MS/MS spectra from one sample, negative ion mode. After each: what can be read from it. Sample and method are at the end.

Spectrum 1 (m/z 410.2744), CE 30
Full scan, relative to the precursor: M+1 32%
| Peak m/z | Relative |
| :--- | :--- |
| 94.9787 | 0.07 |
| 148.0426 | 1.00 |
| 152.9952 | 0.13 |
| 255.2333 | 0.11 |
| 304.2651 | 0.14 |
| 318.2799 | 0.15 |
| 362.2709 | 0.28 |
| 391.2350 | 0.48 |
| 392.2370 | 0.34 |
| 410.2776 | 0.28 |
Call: A weak lead: FA 18:2 amide of methionine, C23H41NO3S, [M-H]-. RT 14.0 min.
Fragment ions: 94.9787 CH3O3S- | 148.0426 C5H10NO2S- | 255.2333 C16H31O2-

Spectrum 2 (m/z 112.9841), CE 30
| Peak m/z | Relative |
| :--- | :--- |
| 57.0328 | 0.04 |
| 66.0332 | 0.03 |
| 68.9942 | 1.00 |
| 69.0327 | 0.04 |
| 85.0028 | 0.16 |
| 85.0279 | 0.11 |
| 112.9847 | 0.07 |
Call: [M-H]- of C2HF3O2, probably Trifluoroacetic acid, O=C(O)C(F)(F)F. Likely class: Carboxylic acids and derivatives. This scan alone may not settle the call. RT 14.0 min.
Ranked candidates for C2HF3O2 [M-H]-: 77% Trifluoroacetic acid, O=C(O)C(F)(F)F | 23% not listed
Fragment ions: 68.9942 CF3- | 112.9847 precursor

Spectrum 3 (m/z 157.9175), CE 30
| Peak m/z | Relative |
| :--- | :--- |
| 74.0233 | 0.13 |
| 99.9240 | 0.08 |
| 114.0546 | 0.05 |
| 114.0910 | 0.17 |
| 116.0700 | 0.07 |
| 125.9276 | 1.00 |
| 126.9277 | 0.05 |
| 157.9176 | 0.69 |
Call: Formula: undetermined. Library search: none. The spectrum may be mixed. RT 14.0 min.

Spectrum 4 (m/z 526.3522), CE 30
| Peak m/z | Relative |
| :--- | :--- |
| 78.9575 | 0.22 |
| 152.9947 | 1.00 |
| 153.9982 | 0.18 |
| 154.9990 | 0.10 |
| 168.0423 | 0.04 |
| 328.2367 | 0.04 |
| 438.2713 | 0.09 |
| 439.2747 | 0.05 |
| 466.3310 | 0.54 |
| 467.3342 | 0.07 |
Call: C25H53NO8P-; most likely C24H52NO6P as [M+HCOO]-. No structure assigned. Likely class: Glycerophospholipids. This scan alone may not settle the call. The spectrum may be mixed. RT 13.9 min.
Fragment ions: 78.9575 O3P- | 152.9947 C3H6O5P- | 438.2713 C24H41NO4P- | 439.2747 C21H44O7P-

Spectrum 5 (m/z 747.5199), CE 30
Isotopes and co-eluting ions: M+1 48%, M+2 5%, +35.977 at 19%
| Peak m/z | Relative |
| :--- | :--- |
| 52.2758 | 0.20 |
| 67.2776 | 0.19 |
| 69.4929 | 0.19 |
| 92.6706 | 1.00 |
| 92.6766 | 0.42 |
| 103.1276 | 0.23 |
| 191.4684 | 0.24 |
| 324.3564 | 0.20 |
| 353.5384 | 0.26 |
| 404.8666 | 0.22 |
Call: The ion is C40H76O10P-. This scan alone may not settle the call. Much of the strong signal is not assigned to this ion. RT 14.0 min.

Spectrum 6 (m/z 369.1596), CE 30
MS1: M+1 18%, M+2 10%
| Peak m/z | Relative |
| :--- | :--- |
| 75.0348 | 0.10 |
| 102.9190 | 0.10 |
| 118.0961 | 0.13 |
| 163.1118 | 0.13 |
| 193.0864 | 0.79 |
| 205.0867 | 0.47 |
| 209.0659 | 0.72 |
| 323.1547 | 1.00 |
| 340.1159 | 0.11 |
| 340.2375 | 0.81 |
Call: Precursor loses CH2O2 to 323.1547. Low-mass fragments fit 118.0961 C4H12N3O-. Formula: undetermined. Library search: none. RT 14.0 min.

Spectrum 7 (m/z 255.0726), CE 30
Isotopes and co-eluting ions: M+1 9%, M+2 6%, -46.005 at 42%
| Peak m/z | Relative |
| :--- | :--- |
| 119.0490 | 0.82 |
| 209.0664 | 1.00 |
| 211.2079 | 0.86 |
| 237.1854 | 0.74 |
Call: Ion formula probably C9H11N4O5-. RT 13.9 min.
Fragment ions: 209.0664 C8H9N4O3-

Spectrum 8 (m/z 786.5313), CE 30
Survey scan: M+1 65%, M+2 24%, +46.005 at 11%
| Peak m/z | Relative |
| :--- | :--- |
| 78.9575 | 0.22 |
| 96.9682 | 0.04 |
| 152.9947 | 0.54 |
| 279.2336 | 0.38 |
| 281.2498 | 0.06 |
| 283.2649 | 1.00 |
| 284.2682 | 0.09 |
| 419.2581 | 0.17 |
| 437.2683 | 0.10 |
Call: A weak lead: PS 36:2, C42H78NO10P, [M-H]-. RT 13.9 min.
Fragment ions: 78.9575 O3P- | 152.9947 C3H6O5P- | 279.2336 C18H31O2- | 283.2649 C18H35O2-

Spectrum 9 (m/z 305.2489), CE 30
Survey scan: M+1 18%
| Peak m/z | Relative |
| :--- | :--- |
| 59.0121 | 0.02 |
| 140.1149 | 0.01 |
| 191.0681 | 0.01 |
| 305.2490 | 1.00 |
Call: Ion formula probably C20H33O2-. RT 14.0 min.

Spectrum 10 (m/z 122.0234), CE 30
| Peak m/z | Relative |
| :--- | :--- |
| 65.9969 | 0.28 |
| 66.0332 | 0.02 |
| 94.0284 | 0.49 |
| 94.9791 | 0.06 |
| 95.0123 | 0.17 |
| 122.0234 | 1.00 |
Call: C6H4NO2-; most likely C6H5NO2 as [M-H]-. No structure assigned. The spectrum may be mixed. RT 14.0 min.
Fragment ions: 65.9969 C3NO- | 66.0332 C4H4N- | 94.0284 C5H4NO- | 95.0123 C5H3O2- | 122.0234 precursor

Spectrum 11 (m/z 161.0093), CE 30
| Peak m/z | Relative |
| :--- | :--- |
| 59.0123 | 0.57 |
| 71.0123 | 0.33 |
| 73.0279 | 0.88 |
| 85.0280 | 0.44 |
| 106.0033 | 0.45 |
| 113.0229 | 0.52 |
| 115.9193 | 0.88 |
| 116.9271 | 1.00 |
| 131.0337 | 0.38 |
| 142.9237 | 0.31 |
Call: Low-mass fragments fit 73.0279 C3H5O2-, 71.0123 C3H3O2-, 59.0123 C2H3O2-. Formula: undetermined. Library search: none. The spectrum may be mixed. RT 14.0 min.

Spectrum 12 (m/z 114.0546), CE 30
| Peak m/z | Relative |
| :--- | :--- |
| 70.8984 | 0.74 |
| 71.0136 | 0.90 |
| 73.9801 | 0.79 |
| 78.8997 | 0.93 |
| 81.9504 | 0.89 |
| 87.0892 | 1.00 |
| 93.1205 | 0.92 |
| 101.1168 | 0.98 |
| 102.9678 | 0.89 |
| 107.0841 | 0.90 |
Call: Ion formula probably C5H8NO2-. This scan alone may not settle the call. Much of the strong signal is not assigned to this ion. RT 14.1 min.

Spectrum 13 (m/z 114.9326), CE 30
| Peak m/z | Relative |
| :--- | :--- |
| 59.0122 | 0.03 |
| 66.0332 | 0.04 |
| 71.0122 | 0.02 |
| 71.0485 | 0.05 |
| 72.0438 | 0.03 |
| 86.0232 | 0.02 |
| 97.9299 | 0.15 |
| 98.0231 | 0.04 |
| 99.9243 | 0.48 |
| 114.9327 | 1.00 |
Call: Formula: undetermined. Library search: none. RT 14.0 min.

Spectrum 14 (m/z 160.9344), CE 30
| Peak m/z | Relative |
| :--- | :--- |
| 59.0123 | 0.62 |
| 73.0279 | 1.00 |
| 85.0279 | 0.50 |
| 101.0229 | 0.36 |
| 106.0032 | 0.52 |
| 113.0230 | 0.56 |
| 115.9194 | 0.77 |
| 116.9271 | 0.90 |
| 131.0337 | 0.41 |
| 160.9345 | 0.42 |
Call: Formula: undetermined. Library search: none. The spectrum may be mixed. RT 14.0 min.

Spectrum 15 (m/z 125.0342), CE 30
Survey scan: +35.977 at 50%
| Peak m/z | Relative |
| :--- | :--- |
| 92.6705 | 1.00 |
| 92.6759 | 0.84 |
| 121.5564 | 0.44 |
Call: Ion formula probably C5H5N2O2-. This scan alone may not settle the call. Much of the strong signal is not assigned to this ion. RT 14.0 min.

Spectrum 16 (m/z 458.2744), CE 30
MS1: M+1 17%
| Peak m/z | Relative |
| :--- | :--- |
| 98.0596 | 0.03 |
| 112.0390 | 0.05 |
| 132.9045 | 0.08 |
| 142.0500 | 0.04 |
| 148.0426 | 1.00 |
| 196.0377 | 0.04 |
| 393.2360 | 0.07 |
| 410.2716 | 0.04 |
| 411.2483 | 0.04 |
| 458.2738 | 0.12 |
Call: C27H40NO3S-; most likely C27H41NO3S as [M-H]-. No structure assigned. Likely class: Carboxylic acids and derivatives. This scan alone may not settle the call. RT 13.9 min.
Fragment ions: 112.0390 C5H6NO2- | 148.0426 C5H10NO2S- | 393.2360 C26H33O3- | 458.2738 precursor

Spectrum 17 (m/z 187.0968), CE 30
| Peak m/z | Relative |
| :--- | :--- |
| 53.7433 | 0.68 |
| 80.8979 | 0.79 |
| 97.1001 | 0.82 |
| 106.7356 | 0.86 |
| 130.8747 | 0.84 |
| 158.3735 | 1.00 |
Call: Ion formula probably C9H15O4-. Much of the strong signal is not assigned to this ion. RT 14.1 min.

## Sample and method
Organism: Mus musculus
Mass spectrometer: Thermo Q Exactive Orbitrap
Study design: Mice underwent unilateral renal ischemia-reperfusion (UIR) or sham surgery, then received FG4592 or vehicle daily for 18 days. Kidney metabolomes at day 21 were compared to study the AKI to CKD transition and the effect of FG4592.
Strain: C57BL/6
Material: kidney
Treatment: unilateral ischemia-reperfusion (UIR)
Method: negative mode
Time: day 21 after surgery
Dataset: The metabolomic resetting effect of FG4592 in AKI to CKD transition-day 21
